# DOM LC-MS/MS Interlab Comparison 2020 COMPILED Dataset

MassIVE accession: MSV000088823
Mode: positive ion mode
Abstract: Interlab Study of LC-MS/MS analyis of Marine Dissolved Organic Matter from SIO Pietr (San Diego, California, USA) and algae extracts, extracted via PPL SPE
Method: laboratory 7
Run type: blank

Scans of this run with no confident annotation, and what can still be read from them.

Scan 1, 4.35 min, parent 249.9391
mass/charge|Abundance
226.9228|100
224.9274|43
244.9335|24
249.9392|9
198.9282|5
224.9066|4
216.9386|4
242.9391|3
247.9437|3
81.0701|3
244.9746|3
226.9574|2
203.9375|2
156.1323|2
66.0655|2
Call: Likely inorganic or metal-containing ion.

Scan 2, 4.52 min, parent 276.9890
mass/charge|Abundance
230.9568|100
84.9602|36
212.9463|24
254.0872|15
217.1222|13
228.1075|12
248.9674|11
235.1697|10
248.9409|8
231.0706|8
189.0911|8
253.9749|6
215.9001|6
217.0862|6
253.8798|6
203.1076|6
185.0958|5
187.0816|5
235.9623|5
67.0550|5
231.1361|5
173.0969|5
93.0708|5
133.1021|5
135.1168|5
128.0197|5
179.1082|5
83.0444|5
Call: Likely inorganic or metal-containing ion.

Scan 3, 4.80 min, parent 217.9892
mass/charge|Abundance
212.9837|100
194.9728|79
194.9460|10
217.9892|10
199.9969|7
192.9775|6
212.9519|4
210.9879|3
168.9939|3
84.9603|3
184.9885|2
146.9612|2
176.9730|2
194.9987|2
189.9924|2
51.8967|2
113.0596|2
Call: Likely inorganic or metal-containing ion.

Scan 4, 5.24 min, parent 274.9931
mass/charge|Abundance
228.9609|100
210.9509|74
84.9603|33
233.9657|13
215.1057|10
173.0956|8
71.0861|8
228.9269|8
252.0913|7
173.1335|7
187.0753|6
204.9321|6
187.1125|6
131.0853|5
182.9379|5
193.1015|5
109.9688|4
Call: Likely inorganic or metal-containing ion.

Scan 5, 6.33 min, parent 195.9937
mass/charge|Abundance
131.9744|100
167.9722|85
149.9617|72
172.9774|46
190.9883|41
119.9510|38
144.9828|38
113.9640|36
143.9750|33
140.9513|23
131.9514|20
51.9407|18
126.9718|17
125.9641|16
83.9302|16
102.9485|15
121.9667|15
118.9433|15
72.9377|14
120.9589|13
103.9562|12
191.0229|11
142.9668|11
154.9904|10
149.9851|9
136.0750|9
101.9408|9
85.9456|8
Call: Likely inorganic or metal-containing ion.

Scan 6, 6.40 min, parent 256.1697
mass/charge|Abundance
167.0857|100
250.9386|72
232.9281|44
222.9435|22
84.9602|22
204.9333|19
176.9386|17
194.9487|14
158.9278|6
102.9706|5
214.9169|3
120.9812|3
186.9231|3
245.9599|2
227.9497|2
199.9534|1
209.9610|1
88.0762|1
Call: Composition C17H22NO+; not identified further. Much of the strong signal is not assigned to this ion.

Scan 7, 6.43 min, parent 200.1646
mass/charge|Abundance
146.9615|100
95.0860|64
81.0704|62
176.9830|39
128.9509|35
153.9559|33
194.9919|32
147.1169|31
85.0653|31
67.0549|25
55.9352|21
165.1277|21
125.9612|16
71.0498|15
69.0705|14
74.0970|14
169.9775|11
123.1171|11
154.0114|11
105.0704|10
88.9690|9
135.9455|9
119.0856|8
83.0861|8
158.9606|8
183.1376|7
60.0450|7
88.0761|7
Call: Composition C11H22NO2+; not identified further.

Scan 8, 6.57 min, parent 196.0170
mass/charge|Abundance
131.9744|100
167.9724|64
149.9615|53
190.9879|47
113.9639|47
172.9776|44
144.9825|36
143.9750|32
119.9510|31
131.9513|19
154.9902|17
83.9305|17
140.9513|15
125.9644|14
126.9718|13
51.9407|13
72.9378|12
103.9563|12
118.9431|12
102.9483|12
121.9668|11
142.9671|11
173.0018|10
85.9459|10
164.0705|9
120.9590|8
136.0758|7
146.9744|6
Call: Likely inorganic or metal-containing ion.

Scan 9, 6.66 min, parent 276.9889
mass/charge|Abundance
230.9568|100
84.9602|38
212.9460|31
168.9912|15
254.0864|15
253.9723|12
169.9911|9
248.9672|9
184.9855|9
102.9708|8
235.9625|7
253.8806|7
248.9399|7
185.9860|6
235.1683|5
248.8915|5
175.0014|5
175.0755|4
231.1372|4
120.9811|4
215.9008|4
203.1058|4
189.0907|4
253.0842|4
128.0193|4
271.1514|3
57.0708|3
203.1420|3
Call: Likely inorganic or metal-containing ion.

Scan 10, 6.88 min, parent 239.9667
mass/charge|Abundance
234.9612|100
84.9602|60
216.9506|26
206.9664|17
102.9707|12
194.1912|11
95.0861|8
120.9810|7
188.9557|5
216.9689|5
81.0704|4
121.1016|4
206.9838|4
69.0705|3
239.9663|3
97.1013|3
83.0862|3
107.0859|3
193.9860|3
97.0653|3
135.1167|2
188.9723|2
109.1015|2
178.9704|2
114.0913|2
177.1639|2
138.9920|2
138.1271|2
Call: Likely inorganic or metal-containing ion.

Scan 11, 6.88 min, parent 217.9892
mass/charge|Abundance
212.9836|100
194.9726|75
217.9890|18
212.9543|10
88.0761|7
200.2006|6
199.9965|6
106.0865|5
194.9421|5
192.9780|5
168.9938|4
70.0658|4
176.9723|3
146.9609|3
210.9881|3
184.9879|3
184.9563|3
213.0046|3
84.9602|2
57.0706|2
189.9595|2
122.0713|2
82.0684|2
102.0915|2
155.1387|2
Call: Likely inorganic or metal-containing ion.

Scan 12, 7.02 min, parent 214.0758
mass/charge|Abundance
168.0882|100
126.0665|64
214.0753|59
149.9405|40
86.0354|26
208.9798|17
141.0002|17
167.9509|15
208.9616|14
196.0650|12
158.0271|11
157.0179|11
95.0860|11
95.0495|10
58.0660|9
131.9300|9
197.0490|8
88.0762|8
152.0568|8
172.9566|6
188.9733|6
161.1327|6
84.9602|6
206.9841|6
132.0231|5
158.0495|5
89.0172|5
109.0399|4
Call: Likely formula C7H11N5OS ([M+H]+, ion C7H12N5OS+).
Fragment ions: 58.0660 C3H8N+; 88.0762 C4H10NO+; 89.0172 C2H5N2S+; 109.0399 C5H5N2O+; 126.0665 C5H8N3O+; 132.0231 C3H6N3OS+; 141.0002 C4H3N3OS+•; 152.0568 C5H6N5O+; 157.0179 C4H5N4OS+; 158.0271 C4H6N4OS+•; 168.0882 C6H10N5O+; 196.0650 C7H10N5S+; 197.0490 C7H9N4OS+; 214.0753 C7H12N5OS+ precursor

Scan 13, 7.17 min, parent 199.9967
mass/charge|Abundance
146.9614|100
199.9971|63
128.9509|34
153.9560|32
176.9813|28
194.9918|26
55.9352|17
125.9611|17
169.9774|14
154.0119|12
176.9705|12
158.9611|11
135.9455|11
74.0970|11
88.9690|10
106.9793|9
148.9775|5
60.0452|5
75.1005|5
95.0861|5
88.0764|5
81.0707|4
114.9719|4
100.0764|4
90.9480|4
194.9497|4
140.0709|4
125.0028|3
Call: Likely iron adduct ion: FeC2H9N4O2Na+.

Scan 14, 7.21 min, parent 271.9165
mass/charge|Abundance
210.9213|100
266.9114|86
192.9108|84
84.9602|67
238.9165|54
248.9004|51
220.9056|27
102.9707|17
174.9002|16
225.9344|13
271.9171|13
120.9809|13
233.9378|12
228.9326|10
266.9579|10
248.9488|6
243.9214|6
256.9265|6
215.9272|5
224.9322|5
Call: Likely inorganic or metal-containing ion.

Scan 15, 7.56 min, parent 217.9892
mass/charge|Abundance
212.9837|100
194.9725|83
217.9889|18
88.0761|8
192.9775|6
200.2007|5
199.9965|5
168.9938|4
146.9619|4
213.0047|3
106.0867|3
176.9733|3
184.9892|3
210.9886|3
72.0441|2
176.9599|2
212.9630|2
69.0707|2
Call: Likely inorganic or metal-containing ion.

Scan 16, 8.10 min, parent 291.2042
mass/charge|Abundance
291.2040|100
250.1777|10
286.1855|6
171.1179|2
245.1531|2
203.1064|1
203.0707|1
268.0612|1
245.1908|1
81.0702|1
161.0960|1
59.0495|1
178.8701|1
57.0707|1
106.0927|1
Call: Fragments with one fitting formula: 81.0702 C6H9+, 59.0495 C3H7O+. Formula: undetermined. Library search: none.

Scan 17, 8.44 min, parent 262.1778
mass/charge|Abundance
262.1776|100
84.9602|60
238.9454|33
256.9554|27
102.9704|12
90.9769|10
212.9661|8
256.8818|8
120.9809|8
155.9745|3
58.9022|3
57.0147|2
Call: Likely inorganic or metal-containing ion.

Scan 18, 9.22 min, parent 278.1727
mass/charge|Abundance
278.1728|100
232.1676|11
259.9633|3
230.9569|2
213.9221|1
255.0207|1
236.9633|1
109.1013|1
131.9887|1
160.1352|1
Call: Mass differences fit CH2O2 to 232.1676. Fragments with one fitting formula: 109.1013 C8H13+. Formula: undetermined. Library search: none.

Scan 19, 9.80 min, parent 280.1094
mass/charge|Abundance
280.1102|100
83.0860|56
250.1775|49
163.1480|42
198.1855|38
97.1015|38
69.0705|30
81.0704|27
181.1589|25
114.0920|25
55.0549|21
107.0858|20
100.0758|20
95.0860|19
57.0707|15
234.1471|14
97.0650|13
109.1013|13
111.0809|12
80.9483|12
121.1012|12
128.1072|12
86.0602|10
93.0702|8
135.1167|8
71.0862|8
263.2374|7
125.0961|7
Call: Fragments with one fitting formula: 128.1072 C7H14NO+, 125.0961 C8H13O+, 121.1012 C9H13+, 114.0920 C6H12NO+, 111.0809 C7H11O+, 109.1013 C8H13+, 107.0858 C8H11+, 100.0758 C5H10NO+, 97.1015 C7H13+, 97.0650 C6H9O+, 95.0860 C7H11+, 93.0702 C7H9+, 86.0602 C4H8NO+, 83.0860 C6H11+, 81.0704 C6H9+, 71.0862 C5H11+, 69.0705 C5H9+. Formula: undetermined. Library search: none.
